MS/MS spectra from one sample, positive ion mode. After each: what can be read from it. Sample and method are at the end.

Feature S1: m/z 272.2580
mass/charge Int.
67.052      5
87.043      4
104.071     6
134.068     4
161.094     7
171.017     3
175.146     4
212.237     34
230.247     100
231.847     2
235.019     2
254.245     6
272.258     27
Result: [M+H]+ of C16H33NO2; a weak lead is N-dodecyl-N-(2-hydroxyethyl)acetamide, CCCCCCCCCCCCN(CCO)C(C)=O or something close to it. Likely class: Carboxylic acids and derivatives. (p = 0.66). tR 1004 s.
Structure candidates for C16H33NO2 [M+H]+, most likely first: N-dodecyl-N-(2-hydroxyethyl)acetamide, CCCCCCCCCCCCN(CCO)C(C)=O, p=66%; not listed, p=34%
Fragment ions: m/z 104.071 C4H10NO2+; m/z 212.237 C14H30N+ (loss of C2H4O2); m/z 230.247 C14H32NO+ (loss of C2H2O); m/z 254.245 C16H32NO+ (loss of H2O); m/z 272.258 precursor

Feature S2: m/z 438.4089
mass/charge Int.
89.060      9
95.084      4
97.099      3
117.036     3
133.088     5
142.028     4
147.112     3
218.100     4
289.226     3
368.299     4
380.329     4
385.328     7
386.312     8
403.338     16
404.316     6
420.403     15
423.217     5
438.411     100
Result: No formula scored well. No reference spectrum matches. tR 999 s.

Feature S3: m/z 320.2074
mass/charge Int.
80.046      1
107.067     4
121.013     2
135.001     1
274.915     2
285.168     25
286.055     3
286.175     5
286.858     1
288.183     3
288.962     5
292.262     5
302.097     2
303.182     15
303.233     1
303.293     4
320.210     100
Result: Losses from the precursor: NH3 to 303.182, CH4O to 288.183, H2O + NH3 to 285.168. Ranked ion formulas (unconfirmed): C15H30NO6+ (40% of fragment height). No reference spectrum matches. tR 996 s.

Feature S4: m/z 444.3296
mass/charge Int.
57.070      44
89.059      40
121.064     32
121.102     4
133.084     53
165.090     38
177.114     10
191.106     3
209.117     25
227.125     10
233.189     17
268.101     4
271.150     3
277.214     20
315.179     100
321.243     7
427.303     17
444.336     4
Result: [M+NH4]+ of C24H42O6, probably CC(C)(C)CC(C)(C)c1ccc(OCCOCCOCCOCCOCCO)cc1. Likely class: Benzene and substituted derivatives. (p = 0.76). tR 990 s.
Structure candidates for C24H42O6 [M+NH4]+, most likely first: CC(C)(C)CC(C)(C)c1ccc(OCCOCCOCCOCCOCCO)cc1, p=76%; not listed, p=24%
Fragment ions: m/z 57.070 C4H9+; m/z 121.064 C8H9O+; m/z 121.102 C9H13+; m/z 165.090 C10H13O2+; m/z 209.117 C12H17O3+; m/z 227.125 C12H19O4+; m/z 233.189 C16H25O+; m/z 315.179 C16H27O6+; m/z 427.303 C24H43O6+ (loss of NH3)

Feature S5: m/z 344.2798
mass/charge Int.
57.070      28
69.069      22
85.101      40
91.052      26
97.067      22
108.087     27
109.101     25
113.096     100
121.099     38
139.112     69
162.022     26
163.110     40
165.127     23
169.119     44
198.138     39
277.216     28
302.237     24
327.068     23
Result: Tentative composition C19H38NO4+. (p = 0.79). tR 985 s.
Fragment ions: m/z 57.070 C4H9+; m/z 69.069 C5H9+; m/z 85.101 C6H13+; m/z 91.052 C7H7+; m/z 109.101 C8H13+; m/z 113.096 C7H13O+; m/z 121.099 C9H13+; m/z 139.112 C9H15O+; m/z 163.110 C11H15O+; m/z 165.127 C11H17O+; m/z 277.216 C18H29O2+ (loss of CH9NO2)

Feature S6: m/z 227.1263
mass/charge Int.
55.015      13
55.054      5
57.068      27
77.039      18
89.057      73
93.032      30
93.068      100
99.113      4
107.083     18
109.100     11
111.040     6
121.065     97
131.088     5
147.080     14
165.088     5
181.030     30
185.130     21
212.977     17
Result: [M+H]+ of C12H18O4; best candidate, uncertain: 2-[2-(2-phenoxyethoxy)ethoxy]ethanol, OCCOCCOCCOc1ccccc1. Likely class: Phenol ethers. A better scan would help confirm this. (p = 0.51). tR 987 s.
Structure candidates for C12H18O4 [M+H]+, most likely first: 2-[2-(2-phenoxyethoxy)ethoxy]ethanol, OCCOCCOCCOc1ccccc1, p=51%; not listed, p=49%
Fragment ions: m/z 55.054 C4H7+; m/z 57.068 C4H9+; m/z 77.039 C6H5+; m/z 93.032 C6H5O+; m/z 93.068 C7H9+; m/z 109.100 C8H13+; m/z 121.065 C8H9O+; m/z 147.080 C10H11O+ (loss of C2H8O3)

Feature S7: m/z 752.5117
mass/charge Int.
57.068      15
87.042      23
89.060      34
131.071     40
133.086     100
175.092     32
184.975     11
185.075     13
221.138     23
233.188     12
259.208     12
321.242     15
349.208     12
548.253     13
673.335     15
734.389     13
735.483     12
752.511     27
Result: Tentative composition C38H74NO13+. (p = 0.57). tR 1002 s.
Structure candidates for C38H70O13 [M+NH4]+, most likely first: CCCCCCCCc1ccc(OCCOCCOCCOCCOCCOCCOCCOCCOCCOCCOCCOCCO)cc1, p=10%; CC(C)(C)CC(C)(C)c1ccc(OCCOCCOCCOCCOCCOCCOCCOCCOCCOCCOCCOCCO)cc1, p=3%; not listed, p=87%
Fragment ions: m/z 57.068 C4H9+; m/z 89.060 C4H9O2+; m/z 131.071 C6H11O3+; m/z 133.086 C6H13O3+; m/z 221.138 C10H21O5+; m/z 233.188 C16H25O+; m/z 259.208 C18H27O+; m/z 321.242 C20H33O3+; m/z 735.483 C38H71O13+ (loss of NH3); m/z 752.511 precursor

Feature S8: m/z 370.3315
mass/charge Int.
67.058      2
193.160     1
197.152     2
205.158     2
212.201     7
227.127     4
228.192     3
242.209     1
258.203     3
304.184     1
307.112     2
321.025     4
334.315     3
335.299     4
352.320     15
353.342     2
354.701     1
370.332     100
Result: Tentative composition C22H44NO3+. (p = 0.80). tR 1008 s.
Fragment ions: m/z 193.160 C13H21O+; m/z 197.152 C12H21O2+; m/z 212.201 C13H26NO+; m/z 242.209 C14H28NO2+; m/z 258.203 C14H28NO3+; m/z 352.320 C22H42NO2+ (loss of H2O); m/z 370.332 precursor

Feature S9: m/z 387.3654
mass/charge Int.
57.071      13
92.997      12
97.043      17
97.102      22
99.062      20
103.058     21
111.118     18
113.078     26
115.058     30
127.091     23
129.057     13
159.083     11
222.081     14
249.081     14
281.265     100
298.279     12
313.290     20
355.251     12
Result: No formula scored well. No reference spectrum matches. tR 985 s.

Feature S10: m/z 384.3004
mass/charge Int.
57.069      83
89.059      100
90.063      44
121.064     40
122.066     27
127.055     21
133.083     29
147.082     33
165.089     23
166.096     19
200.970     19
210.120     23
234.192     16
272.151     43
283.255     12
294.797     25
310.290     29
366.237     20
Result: No formula scored well. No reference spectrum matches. tR 991 s.

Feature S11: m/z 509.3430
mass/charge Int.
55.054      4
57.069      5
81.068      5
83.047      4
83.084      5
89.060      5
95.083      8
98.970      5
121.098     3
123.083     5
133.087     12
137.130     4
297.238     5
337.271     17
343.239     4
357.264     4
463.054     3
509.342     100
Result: No formula scored well. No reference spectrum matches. tR 997 s.

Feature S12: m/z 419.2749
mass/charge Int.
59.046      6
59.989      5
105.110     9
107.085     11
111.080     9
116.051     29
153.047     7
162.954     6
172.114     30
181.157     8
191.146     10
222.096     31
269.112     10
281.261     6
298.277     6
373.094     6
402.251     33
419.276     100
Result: Losses from the precursor: NH3 to 402.251. No formula scored well. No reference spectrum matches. tR 986 s.

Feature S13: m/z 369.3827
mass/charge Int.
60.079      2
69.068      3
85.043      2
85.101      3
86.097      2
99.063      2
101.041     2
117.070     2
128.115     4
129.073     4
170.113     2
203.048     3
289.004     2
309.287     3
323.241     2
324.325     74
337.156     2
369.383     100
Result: Losses from the precursor: C2H7N to 324.325. Ranked ion formulas (unconfirmed): C23H49N2O+ (47% of fragment height). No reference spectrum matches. tR 1000 s.

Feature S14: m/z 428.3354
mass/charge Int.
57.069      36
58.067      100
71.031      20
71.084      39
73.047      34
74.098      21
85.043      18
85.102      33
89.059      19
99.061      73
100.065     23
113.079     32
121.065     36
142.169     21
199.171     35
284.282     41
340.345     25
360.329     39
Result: No formula scored well. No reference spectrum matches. tR 990 s.

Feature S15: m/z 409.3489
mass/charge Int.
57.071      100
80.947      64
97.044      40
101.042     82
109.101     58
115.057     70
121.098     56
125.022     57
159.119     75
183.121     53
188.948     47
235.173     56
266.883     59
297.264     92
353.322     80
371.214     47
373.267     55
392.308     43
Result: No formula scored well. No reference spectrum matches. tR 1009 s.

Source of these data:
Organism: Mus musculus
Mass spectrometer: 6545 Q-TOF LC/MS
Extract: chloroform-methanol-water (1:3:1)
Health: ARDS
Material: bronchoalveolar lavage fluid
Treatment: ARDS, LPS
Latitude and longitude as deposited: 40.00 N, 83.02 W
Study: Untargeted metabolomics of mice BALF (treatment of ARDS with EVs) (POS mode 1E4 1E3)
